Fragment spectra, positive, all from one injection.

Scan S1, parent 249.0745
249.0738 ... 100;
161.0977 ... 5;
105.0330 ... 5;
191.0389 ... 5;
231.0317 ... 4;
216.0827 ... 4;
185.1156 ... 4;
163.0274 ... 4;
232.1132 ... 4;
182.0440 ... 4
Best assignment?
Tentative composition C11H14NaO5+. This scan alone may not settle the call. Elutes at 2.6 min.

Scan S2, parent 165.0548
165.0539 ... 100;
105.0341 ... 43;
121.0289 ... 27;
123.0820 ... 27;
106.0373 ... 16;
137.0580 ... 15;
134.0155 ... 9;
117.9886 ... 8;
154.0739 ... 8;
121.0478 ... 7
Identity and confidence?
Tentative composition C9H9O3+. Elutes at 2.6 min.

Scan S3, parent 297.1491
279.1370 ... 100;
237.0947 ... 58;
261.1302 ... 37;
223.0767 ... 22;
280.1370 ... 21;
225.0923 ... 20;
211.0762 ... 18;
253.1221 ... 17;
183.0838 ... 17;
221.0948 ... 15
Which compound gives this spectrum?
Tentative composition C19H21O3+. Elutes at 2.7 min.

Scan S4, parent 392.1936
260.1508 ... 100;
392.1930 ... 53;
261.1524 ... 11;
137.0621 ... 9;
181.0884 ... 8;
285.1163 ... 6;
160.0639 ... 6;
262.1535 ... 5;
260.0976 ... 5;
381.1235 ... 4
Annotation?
C18H26N5O5+; most likely C18H25N5O5 as [M+H]+. No structure assigned. This scan alone may not settle the call. Elutes at 2.8 min.
Assigned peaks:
  260.0976 C8H14N5O5+ (loss of C10H12)
  260.1508 C13H18N5O+ (loss of C5H8O4)
  392.1930 C18H26N5O5+ precursor
Chance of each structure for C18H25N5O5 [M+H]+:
  CCCCCC(O)c1cnc2c3ncn(C4OC(CO)C(O)C4O)c3ncn12 (in silico) (0.16)
  CCCCCC(O)C#Cc1nc(N)c2ncn(C3OC(CO)C(O)C3O)c2n1 (0.09)
  not listed (0.75)

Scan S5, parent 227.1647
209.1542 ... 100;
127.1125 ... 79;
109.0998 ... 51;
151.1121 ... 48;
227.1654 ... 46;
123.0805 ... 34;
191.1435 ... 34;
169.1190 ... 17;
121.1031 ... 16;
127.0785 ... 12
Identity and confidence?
C13H23O3+; most likely C13H22O3 as [M+H]+. No structure assigned. Elutes at 2.8 min.
Assigned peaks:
  123.0805 C8H11O+ (loss of C5H12O2)
  127.1125 C8H15O+ (loss of C5H8O2)
  151.1121 C10H15O+ (loss of C3H8O2)
  191.1435 C13H19O+ (loss of 2 H2O)
  209.1542 C13H21O2+ (loss of H2O)
  227.1654 C13H23O3+ precursor
Chance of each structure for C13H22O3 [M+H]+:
  6,6-dimethyl-2,5,10-undecanetrione, CC(=O)CCCC(C)(C)C(=O)CCC(C)=O (0.19)
  not listed (0.81)

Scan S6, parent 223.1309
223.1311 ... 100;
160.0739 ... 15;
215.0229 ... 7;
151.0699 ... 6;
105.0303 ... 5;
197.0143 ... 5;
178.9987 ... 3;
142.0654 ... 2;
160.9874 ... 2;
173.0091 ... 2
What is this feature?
Tentative composition C11H20NaO3+. This scan alone may not settle the call. Elutes at 2.8 min.

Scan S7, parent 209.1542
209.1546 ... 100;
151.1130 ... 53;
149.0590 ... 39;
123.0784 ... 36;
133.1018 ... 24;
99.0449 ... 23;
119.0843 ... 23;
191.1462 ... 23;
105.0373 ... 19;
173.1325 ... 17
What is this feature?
Tentative composition C13H21O2+. Elutes at 2.8 min.

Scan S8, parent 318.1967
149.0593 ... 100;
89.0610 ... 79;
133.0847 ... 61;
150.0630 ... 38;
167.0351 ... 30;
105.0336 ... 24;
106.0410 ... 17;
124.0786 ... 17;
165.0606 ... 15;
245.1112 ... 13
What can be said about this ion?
Unknown. Elutes at 2.9 min.

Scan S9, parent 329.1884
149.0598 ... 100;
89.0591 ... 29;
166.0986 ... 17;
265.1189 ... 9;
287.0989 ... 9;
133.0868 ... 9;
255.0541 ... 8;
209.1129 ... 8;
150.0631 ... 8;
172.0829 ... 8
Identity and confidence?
By mass alone: 89.0591 C4H9O2+. Possible markers: 89.0591 (polyethylene glycol unit). Elutes at 2.9 min.

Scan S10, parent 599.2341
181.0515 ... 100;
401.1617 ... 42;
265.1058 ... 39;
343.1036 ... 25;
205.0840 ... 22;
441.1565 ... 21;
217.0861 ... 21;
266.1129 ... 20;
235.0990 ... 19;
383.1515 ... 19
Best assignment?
Tentative composition C28H39O14+. This scan alone may not settle the call. Elutes at 2.9 min.

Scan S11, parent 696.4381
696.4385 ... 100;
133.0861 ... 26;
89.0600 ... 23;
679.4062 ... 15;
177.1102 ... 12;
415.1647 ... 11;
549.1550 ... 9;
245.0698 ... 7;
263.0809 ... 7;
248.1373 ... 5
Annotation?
Tentative composition C30H66NO16+. This scan alone may not settle the call. Elutes at 3.0 min.

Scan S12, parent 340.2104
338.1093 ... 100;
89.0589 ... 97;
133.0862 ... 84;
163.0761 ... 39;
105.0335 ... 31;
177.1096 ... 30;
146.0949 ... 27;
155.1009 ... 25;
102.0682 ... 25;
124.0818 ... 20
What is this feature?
By mass alone: 133.0862 C6H13O3+, 89.0589 C4H9O2+. Possible markers: 133.0862 (polyethylene glycol unit), 89.0589 (polyethylene glycol unit). Elutes at 3.0 min.

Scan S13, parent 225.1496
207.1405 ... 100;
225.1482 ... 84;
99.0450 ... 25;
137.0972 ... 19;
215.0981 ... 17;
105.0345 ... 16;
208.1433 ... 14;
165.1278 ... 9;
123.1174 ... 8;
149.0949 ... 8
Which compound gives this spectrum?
Ion formula C13H21O3+; adduct and structure open. This scan alone may not settle the call. Elutes at 3.0 min.

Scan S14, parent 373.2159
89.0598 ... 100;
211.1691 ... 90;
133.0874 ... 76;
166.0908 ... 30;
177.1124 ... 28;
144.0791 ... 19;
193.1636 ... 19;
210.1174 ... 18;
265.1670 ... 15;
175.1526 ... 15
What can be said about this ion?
By mass alone: 89.0598 C4H9O2+. Possible markers: 89.0598 (polyethylene glycol unit). Elutes at 3.0 min.

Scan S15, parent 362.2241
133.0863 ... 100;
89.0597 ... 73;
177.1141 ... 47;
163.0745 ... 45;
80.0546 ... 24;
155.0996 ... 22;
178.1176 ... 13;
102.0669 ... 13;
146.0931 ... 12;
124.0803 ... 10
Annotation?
By mass alone: 133.0863 C6H13O3+, 89.0597 C4H9O2+. Possible markers: 133.0863 (polyethylene glycol unit), 89.0597 (polyethylene glycol unit). Elutes at 3.0 min.

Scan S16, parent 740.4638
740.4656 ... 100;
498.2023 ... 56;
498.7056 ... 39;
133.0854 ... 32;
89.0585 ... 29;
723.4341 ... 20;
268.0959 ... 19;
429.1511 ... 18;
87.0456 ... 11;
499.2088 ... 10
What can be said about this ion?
Tentative composition C32H70NO17+. This scan alone may not settle the call. Elutes at 3.0 min.
Assigned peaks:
  133.0854 C6H13O3+
  268.0959 C16H14NO3+
  498.2023 C16H36NO16+
  723.4341 C32H67O17+ (loss of NH3)
  740.4656 C32H70NO17+ precursor

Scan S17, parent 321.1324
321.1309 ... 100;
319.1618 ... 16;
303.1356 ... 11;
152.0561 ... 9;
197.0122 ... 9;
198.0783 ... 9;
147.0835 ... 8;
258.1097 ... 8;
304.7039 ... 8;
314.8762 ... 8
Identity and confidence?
Tentative composition C17H21O6+. This scan alone may not settle the call. Elutes at 3.1 min.

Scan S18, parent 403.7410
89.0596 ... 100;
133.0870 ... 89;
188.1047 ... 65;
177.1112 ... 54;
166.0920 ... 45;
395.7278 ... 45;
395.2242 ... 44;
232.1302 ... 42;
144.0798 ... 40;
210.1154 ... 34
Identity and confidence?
By mass alone: 144.0798 C10H10N+, 89.0596 C4H9O2+. Possible markers: 89.0596 (polyethylene glycol unit). Elutes at 3.1 min.

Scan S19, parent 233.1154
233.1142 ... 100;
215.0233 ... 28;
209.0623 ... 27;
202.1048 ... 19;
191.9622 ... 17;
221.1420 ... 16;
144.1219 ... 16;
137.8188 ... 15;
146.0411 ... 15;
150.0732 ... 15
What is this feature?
Tentative composition C12H18NaO3+. This scan alone may not settle the call. Elutes at 3.1 min.

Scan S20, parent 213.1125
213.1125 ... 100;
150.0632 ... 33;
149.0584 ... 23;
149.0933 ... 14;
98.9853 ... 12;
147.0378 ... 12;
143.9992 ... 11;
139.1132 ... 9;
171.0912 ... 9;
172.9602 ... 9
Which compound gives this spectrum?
Tentative composition C11H17O4+. This scan alone may not settle the call. Elutes at 3.1 min.

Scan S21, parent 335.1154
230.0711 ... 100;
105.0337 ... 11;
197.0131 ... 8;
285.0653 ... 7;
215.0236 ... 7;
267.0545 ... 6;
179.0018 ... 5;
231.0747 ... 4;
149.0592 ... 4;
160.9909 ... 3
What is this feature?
Reads as metal adduct ion. Elutes at 3.2 min.

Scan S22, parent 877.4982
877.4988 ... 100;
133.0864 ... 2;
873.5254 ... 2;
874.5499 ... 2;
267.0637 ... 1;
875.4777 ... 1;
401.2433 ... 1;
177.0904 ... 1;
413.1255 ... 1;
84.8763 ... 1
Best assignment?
By mass alone: 133.0864 C6H13O3+. Possible markers: 133.0864 (polyethylene glycol unit). Elutes at 3.2 min.

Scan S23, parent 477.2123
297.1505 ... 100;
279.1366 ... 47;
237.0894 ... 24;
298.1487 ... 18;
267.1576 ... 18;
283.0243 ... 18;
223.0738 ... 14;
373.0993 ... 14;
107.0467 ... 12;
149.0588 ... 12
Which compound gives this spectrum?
Ion formula C25H33O9+; adduct and structure open. This scan alone may not settle the call. Elutes at 3.2 min.

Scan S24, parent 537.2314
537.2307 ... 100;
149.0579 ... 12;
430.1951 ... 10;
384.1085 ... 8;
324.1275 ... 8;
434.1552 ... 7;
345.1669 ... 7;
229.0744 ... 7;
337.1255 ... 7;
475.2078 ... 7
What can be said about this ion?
Ion formula C25H38NaO11+; adduct and structure open. This ion alone may not settle the call. Elutes at 3.2 min.

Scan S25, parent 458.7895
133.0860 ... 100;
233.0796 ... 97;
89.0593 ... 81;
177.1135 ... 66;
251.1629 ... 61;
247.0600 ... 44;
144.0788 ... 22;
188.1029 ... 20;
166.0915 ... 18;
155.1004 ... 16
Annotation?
By mass alone: 133.0860 C6H13O3+, 89.0593 C4H9O2+. Possible markers: 133.0860 (polyethylene glycol unit), 89.0593 (polyethylene glycol unit). Elutes at 3.2 min.

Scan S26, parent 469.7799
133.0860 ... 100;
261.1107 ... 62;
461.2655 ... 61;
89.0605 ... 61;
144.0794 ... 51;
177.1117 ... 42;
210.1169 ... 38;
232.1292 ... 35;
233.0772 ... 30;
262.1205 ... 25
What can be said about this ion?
By mass alone: 133.0860 C6H13O3+, 89.0605 C4H9O2+. Possible markers: 133.0860 (polyethylene glycol unit), 89.0605 (polyethylene glycol unit). Elutes at 3.2 min.

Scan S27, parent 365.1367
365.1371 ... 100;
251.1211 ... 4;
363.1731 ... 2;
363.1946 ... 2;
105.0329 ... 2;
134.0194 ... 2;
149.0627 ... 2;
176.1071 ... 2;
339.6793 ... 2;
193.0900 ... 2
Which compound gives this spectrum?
Tentative composition C20H22NaO5+. This scan alone may not settle the call. Elutes at 3.3 min.

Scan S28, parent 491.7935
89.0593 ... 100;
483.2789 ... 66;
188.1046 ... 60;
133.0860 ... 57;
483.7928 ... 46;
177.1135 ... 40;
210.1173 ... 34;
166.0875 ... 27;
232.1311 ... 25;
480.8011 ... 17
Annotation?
By mass alone: 133.0860 C6H13O3+, 89.0593 C4H9O2+. Possible markers: 133.0860 (polyethylene glycol unit), 89.0593 (polyethylene glycol unit). Elutes at 3.3 min.

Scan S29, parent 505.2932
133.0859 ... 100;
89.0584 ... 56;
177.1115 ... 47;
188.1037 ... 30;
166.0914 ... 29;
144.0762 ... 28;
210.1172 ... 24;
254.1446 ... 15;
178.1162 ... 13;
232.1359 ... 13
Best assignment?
By mass alone: 144.0762 C5H10N3O2+, 133.0859 C6H13O3+. Possible markers: 133.0859 (polyethylene glycol unit). Elutes at 3.3 min.

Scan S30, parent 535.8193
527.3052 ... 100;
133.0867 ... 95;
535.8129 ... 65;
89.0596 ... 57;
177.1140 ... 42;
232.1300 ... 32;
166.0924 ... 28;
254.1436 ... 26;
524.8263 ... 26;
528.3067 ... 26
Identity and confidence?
By mass alone: 89.0596 C4H9O2+. Possible markers: 89.0596 (polyethylene glycol unit). Elutes at 3.4 min.

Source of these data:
Species: Homo sapiens
MS platform: maXis
Preparation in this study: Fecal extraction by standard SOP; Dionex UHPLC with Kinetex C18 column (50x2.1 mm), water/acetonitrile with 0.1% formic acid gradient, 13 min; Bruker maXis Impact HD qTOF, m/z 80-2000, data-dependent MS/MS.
Material: feces
Data set: Danone fermentation study
